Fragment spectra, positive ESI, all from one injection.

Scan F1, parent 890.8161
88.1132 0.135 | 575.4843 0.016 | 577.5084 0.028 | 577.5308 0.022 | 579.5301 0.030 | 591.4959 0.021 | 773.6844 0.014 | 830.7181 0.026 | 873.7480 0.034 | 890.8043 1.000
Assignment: Tentative composition C56H108NO6+. Observed at 611 s.

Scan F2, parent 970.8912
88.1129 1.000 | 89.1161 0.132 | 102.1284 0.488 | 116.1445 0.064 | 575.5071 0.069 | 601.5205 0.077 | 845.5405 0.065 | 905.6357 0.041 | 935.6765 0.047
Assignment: By mass alone: 102.1284 C6H16N+, 88.1129 C5H14N+. Formula: undetermined. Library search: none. Observed at 619 s.

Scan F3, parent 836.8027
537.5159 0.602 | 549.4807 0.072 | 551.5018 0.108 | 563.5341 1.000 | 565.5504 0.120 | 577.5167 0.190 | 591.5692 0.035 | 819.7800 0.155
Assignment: Composition C53H106NO5+; not identified further. This scan alone may not settle the call. Observed at 661 s.

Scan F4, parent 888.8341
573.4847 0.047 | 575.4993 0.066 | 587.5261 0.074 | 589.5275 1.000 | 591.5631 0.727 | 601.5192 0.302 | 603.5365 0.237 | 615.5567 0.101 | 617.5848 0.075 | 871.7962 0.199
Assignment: Composition C57H110NO5+; not identified further. This scan alone may not settle the call. Observed at 664 s.

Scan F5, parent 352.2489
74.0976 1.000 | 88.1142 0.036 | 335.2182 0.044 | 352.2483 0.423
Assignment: Tentative composition C20H34NO4+. This scan alone may not settle the call. Observed at 670 s.

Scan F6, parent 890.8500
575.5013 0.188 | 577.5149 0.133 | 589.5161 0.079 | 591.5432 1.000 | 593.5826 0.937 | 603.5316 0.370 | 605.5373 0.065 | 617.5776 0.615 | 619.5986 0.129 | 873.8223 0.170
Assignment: Tentative composition C57H112NO5+. Observed at 677 s.
Fragment ions: 873.8223 = C57H109O5+ (NH3 lost) | 619.5986 = C41H79O3+ | 617.5776 = C40H75NO3+• | 593.5826 = C39H77O3+ | 577.5149 = C37H69O4+

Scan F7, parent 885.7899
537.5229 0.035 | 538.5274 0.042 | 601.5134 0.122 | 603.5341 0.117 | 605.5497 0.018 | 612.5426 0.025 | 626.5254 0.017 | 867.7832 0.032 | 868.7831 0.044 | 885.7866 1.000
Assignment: Composition C57H105O6+; not identified further. Class: Glycerolipids. Observed at 643 s.
Fragment ions: 885.7866 = C57H105O6+ precursor | 868.7831 = C57H104O5+• | 867.7832 = C57H103O5+ (H2O lost) | 626.5254 = C41H70O4+• | 612.5426 = C41H72O3+• | 605.5497 = C39H73O4+ | 603.5341 = C39H71O4+ | 537.5229 = C35H69O3+

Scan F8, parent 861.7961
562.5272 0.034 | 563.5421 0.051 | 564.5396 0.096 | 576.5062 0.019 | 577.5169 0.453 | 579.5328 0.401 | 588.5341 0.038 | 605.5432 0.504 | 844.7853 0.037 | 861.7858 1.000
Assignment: Composition C55H105O6+; not identified further. Class: Glycerolipids. Observed at 648 s.
Fragment ions: 861.7858 = C55H105O6+ precursor | 579.5328 = C37H71O4+ | 577.5169 = C37H69O4+ | 563.5421 = C37H71O3+

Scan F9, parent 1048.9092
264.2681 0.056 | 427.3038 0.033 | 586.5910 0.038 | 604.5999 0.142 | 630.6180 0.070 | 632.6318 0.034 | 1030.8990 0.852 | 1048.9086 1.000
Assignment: Tentative composition C64H122NO9+. Class: Sphingolipids. Observed at 596 s.
Fragment ions: 1048.9086 = C64H122NO9+ precursor | 1030.8990 = C64H120NO8+ (H2O lost) | 630.6180 = C42H80NO2+ | 604.5999 = C40H78NO2+ | 586.5910 = C40H76NO+ | 264.2681 = C18H34N+

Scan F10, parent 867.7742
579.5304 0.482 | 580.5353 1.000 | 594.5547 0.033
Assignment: Composition C55H104NaO5+; not identified further. This ion alone may not settle the call. Observed at 661 s.

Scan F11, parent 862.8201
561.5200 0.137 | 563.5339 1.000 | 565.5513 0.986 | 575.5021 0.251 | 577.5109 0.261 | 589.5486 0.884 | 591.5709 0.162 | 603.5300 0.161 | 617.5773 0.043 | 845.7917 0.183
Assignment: Composition C55H108NO5+; not identified further. This scan alone may not settle the call. Observed at 661 s.

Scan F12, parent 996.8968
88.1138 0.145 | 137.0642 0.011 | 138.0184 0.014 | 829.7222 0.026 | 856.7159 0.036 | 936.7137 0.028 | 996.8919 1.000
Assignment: Tentative composition C64H118NO6+. This scan alone may not settle the call. Observed at 634 s.

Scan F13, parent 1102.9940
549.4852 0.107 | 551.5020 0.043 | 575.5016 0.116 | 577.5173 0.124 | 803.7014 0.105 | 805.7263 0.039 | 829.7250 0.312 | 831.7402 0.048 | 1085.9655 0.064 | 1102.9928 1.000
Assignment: Tentative composition C69H132NO8+. Observed at 669 s.
Fragment ions: 1102.9928 = C69H132NO8+ precursor | 1085.9655 = C69H129O8+ (NH3 lost) | 831.7402 = C53H99O6+ | 829.7250 = C53H97O6+ | 805.7263 = C51H97O6+ | 803.7014 = C50H93NO6+•

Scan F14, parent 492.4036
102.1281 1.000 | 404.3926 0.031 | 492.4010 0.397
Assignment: Tentative composition C30H54NO4+. Observed at 674 s.
Fragment ions: 492.4010 = C30H54NO4+ precursor | 102.1281 = C6H16N+

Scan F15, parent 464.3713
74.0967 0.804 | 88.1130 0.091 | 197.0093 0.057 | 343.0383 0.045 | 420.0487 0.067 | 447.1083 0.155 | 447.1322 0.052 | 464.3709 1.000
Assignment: Tentative composition C28H50NO4+. This scan alone may not settle the call. Observed at 678 s.
Fragment ions: 464.3709 = C28H50NO4+ precursor | 88.1130 = C5H14N+ | 74.0967 = C4H12N+

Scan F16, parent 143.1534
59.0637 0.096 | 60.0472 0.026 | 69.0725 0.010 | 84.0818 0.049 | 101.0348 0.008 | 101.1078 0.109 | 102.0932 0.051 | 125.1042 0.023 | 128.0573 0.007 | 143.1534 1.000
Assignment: Likely formula C8H18N2 ([M+H]+, ion C8H19N2+). Observed at 675 s.

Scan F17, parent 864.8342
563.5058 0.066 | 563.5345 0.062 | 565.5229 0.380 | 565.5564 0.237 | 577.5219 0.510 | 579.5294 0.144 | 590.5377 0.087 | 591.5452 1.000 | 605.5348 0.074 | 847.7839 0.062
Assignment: Tentative composition C55H110NO5+. This scan alone may not settle the call. Observed at 677 s.

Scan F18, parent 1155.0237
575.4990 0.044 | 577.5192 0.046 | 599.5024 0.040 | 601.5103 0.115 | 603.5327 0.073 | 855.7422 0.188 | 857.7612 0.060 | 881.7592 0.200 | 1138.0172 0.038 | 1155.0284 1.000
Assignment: Tentatively CCCCCC=CCC=CCCCCCCCC(=O)OCC(COC(=O)CCCCCCCC=CCC=CCCCCC)OC(=O)CCCCCC(CCCCCCCCCCC)OC(=O)CCCCCCCCCCCCCCC or a related isomer (C73H132O8, [M+NH4]+). Class: Glycerolipids. Observed at 674 s.
Structure candidates for C73H132O8 [M+NH4]+, most likely first: CCCCCC=CCC=CCCCCCCCC(=O)OCC(COC(=O)CCCCCCCC=CCC=CCCCCC)OC(=O)CCCCCCCC(CCCCCCCCC)OC(=O)CCCCCCCCCCCCCCC 0.22 | CCCCCC=CCC=CCCCCCCCC(=O)OCC(COC(=O)CCCCCCCC=CCC=CCCCCC)OC(=O)CCCCCC(CCCCCCCCCCC)OC(=O)CCCCCCCCCCCCCCC 0.18 | CCCCCC=CCC=CCCCCCCCC(=O)OCC(COC(=O)CCCCCCCC=CCC=CCCCCC)OC(=O)CCCC(CCCCCCCCCCCCC)OC(=O)CCCCCCCCCCCCCCC 0.13 | none of these 0.47
Fragment ions: 1155.0284 = C73H136NO8+ precursor | 1138.0172 = C73H135NO7+• | 881.7592 = C57H101O6+ | 857.7612 = C55H101O6+ | 855.7422 = C55H99O6+

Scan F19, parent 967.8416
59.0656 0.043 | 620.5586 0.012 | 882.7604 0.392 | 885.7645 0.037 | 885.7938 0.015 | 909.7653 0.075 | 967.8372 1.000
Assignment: Composition C61H111N2O6+; not identified further. This ion alone may not settle the call. Observed at 634 s.

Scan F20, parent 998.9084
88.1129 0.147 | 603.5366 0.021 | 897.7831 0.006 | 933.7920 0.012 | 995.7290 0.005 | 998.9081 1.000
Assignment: Tentative composition C64H120NO6+. This scan alone may not settle the call. Observed at 644 s.
Fragment ions: 998.9081 = C64H120NO6+ precursor | 603.5366 = C39H71O4+

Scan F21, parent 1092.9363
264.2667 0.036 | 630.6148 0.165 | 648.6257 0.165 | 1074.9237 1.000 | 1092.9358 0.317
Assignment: Likely formula C66H125NO10 ([M+H]+, ion C66H126NO10+). Class: Sphingolipids. Observed at 604 s.
Structure candidates for C66H125NO10 [M+H]+, most likely first: CCCCCCC=CCCCCCCCCCC(=O)OC1C(OCC(NC(=O)C(O)CCCCCCCCCCCCCCCCCCCCCC)C(O)C=CCCCCCCCCCCCCC)OC(CO)C(O)C1O 0.15 | none of these 0.85
Fragment ions: 1092.9358 = C66H126NO10+ precursor | 1074.9237 = C66H124NO9+ (H2O lost) | 648.6257 = C42H82NO3+ | 630.6148 = C42H80NO2+

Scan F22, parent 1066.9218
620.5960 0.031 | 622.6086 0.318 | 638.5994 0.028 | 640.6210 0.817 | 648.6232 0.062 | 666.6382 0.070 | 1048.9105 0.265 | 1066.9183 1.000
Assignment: Tentatively CCCCCCCCCCCC=CC(O)C(COC1OC(CO)C(O)C(O)C1OC(=O)CCCCCCCCCCCCCCC)NC(=O)C(O)CCCCCCCCCCCCCCCCCCCCCCCC or a related isomer (C64H123NO10, [M+H]+). Class: Sphingolipids. Observed at 594 s.
Fragment ions: 1066.9183 = C64H124NO10+ precursor | 1048.9105 = C64H122NO9+ (H2O lost) | 666.6382 = C42H84NO4+ | 640.6210 = C40H82NO4+ | 622.6086 = C40H80NO3+

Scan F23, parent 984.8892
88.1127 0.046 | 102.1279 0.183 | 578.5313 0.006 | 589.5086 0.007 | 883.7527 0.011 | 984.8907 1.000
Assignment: Tentative composition C63H118NO6+. Class: Glycerolipids. Observed at 632 s.

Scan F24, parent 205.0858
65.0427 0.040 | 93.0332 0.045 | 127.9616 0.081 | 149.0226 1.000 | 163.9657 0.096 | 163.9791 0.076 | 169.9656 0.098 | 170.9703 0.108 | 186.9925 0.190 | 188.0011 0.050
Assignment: Likely Monobutyl phthalate, CCCCOC(=O)c1ccccc1C(=O)O or a close isomer (C12H14O4, [M+H-H2O]+). Class: Benzene and substituted derivatives. Observed at 647 s.
Structure candidates for C12H14O4 [M+H-H2O]+, most likely first: Monobutyl phthalate, CCCCOC(=O)c1ccccc1C(=O)O 0.39 | none of these 0.61
Fragment ions: 149.0226 = C8H5O3+ (C4H8 lost) | 93.0332 = C6H5O+ (C6H8O2 lost)

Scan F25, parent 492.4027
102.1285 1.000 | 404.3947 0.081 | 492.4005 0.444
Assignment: Tentative composition C30H54NO4+. Observed at 602 s.
Fragment ions: 492.4005 = C30H54NO4+ precursor | 102.1285 = C6H16N+

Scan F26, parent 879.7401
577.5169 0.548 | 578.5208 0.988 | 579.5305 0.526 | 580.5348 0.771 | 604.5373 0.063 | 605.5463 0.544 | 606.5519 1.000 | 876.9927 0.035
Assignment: Tentative composition C57H99O6+. This ion alone may not settle the call. Observed at 661 s.

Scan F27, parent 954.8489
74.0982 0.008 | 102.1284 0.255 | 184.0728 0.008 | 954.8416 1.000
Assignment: Tentative composition C61H112NO6+. This scan alone may not settle the call. Observed at 604 s.

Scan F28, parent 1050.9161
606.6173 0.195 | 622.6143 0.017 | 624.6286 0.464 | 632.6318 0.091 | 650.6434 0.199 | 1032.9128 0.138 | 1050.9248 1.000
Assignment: Tentative composition C64H122NO9+. What was isolated is the M+2 isotope of that ion. Observed at 598 s.

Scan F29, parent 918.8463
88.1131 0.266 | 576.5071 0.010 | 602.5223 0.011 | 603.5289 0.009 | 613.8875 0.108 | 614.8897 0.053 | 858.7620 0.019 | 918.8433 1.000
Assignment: Tentative composition C58H112NO6+. Observed at 624 s.

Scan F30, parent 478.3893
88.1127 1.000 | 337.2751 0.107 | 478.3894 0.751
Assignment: Tentative composition C29H52NO4+. Class: Steroids and steroid derivatives. This scan alone may not settle the call. Observed at 648 s.
Fragment ions: 478.3894 = C29H52NO4+ precursor | 337.2751 = C21H37O3+ (C8H15NO lost) | 88.1127 = C5H14N+

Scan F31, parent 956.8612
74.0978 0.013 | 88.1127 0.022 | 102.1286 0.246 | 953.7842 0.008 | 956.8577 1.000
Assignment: Tentative composition C61H114NO6+. This scan alone may not settle the call. Observed at 616 s.

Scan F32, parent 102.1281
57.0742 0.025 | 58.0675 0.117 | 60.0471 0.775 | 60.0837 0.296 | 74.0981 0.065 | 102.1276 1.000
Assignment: Tentative composition C6H16N+. Observed at 657 s.

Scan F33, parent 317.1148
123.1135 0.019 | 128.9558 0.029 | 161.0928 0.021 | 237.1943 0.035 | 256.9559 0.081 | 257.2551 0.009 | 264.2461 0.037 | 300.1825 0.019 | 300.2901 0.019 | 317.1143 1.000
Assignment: Tentative composition C16H22KO4+. This ion alone may not settle the call. Observed at 678 s.

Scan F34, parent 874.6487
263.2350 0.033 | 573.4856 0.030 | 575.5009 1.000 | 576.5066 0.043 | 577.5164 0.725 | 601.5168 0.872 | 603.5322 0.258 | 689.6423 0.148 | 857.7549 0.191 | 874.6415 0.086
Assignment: Tentative composition C48H93NO10P+. Observed at 671 s.
Fragment ions: 689.6423 = C45H85O4+ (C3H8NO6P lost) | 603.5322 = C39H71O4+ | 601.5168 = C39H69O4+ | 577.5164 = C37H69O4+ | 575.5009 = C37H67O4+

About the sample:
Organism or sample type: Mus musculus
Strain: C57BL/6
Treatment: high-fat diet
Time: 16 weeks of age
Material: sciatic nerve
Dataset: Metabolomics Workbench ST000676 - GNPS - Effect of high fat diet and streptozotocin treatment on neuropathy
